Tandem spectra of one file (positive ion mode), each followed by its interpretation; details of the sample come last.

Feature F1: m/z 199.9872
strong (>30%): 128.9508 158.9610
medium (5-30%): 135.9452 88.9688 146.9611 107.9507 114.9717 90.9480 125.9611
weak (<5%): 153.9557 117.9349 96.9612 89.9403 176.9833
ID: Reads as inorganic or metal-containing ion. Confidence 0.80. Retention 0.5 min.

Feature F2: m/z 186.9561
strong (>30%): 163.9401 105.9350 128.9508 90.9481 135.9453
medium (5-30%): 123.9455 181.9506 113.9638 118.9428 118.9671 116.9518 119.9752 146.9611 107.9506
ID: Reads as inorganic or metal-containing ion. Confidence 0.80. Retention 0.5 min.

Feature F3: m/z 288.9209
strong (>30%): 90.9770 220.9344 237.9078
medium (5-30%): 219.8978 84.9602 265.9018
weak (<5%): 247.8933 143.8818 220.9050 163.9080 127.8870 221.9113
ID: Reads as inorganic or metal-containing ion. Confidence 0.80. Retention 0.5 min.

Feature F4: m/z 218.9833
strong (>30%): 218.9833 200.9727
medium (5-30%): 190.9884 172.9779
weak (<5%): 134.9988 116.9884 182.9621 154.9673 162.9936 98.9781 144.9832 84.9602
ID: Reads as inorganic or metal-containing ion. A better scan would help confirm this. Confidence 0.78. Retention 0.5 min.

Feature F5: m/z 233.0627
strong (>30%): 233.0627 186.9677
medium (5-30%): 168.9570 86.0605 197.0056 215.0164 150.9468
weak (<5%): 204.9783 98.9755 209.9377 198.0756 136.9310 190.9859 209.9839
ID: Best ion formula, uncertain: C7H14NaO7+. Another ion of the same compound would help confirm this. Retention 0.7 min.

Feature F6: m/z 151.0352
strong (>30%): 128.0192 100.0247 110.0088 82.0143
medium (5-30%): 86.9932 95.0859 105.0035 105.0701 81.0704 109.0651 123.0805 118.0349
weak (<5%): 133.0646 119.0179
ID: Probably not a sample metabolite as such: magnesium adduct ion, MgC5H7N2O2+. Confidence 0.79. Retention 0.8 min.

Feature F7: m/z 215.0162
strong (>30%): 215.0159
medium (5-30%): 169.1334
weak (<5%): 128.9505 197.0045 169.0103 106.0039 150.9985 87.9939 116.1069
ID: Composition C6H8NaO7+; not identified further. Retention 0.8 min.

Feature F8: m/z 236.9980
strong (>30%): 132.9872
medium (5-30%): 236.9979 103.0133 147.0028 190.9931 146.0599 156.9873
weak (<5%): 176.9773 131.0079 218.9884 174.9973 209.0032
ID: Reads as inorganic or metal-containing ion. A better scan would help confirm this. Confidence 0.78. Retention 0.9 min.

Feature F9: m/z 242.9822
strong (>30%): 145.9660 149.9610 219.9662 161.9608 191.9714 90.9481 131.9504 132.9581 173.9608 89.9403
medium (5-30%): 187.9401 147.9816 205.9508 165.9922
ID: Reads as inorganic or metal-containing ion. Confidence 0.80. Retention 0.9 min.

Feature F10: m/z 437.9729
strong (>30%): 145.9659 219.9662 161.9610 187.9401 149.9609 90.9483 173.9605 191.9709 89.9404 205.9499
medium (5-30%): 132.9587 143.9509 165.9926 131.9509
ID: Reads as inorganic or metal-containing ion. Confidence 0.80. Retention 0.9 min.

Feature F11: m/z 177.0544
strong (>30%): 149.0596 [C9H9O2+ (CO lost)] 128.9508 177.0543 [C10H9O3+ (precursor)] 93.0703 [C7H9+ (C3O3 lost)] 135.9453
medium (5-30%): 121.0649 [C8H9O+ (C2O2 lost)] 88.9689 91.0546 [C7H7+ (C3H2O3 lost)] 146.9611 107.9507 105.0701 [C8H9+ (C2O3 lost)] 159.0439 [C10H7O2+ (H2O lost)] 158.9613 95.0495 [C6H7O+ (C4H2O2 lost)]
ID: Best ion formula, uncertain: C10H9O3+. Confidence 0.72. Retention 0.9 min.

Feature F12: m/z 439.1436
strong (>30%): 85.0289 [C4H5O2+] 127.0390 [C6H7O3+] 97.0288 [C5H5O2+] 103.0393 [C4H7O3+]
medium (5-30%): 115.0392 [C5H7O3+] 145.0495 [C6H9O4+] 163.0600 [C6H11O5+] 109.0287 [C6H5O2+] 175.0599 [C7H11O5+] 99.0444 [C5H7O2+] 157.0493 [C7H9O4+] 277.0908 81.0340 [C5H5O+] 439.1403 [C17H27O13+ (precursor)]
ID: Best ion formula, uncertain: C17H27O13+. Confidence 0.58. Retention 1.0 min.

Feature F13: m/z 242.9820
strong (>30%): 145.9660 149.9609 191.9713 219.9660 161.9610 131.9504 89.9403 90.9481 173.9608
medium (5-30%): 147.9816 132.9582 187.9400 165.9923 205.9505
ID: Reads as inorganic or metal-containing ion. Confidence 0.80. Retention 1.0 min.

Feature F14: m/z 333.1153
strong (>30%): 333.1154 [C12H22NaO9+ (precursor)]
medium (5-30%): 301.0891 [C11H18NaO8+ (CH4O lost)] 283.0789 171.0629 [C6H12NaO4+]
weak (<5%): 315.1054 [C12H20NaO8+ (H2O lost)] 181.0108 125.0580 [C5H10NaO2+] 151.0006 171.1007 85.0291 [C4H5O2+] 199.0575 [C7H12NaO5+] 86.0975
ID: Ion C12H22NaO9+, likely [M+Na]+ of C12H22O9; structure open. Confidence 0.77. Retention 1.0 min.

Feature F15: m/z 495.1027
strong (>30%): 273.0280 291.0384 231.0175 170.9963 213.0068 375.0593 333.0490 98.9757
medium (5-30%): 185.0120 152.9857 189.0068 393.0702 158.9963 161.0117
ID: Reads as metal adduct ion. Confidence 0.55. Retention 1.1 min.

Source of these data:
Species: Stachytarpheta cayennensis
MS platform: Q Exactive
Preparation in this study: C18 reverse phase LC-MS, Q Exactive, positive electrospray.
Run details: method: C18 reverse phase, positive mode, Q Exactive; material: plant; latitude and longitude as deposited: 21.59 N, 157.96 W; extract: methanol-water (4:1)
Study: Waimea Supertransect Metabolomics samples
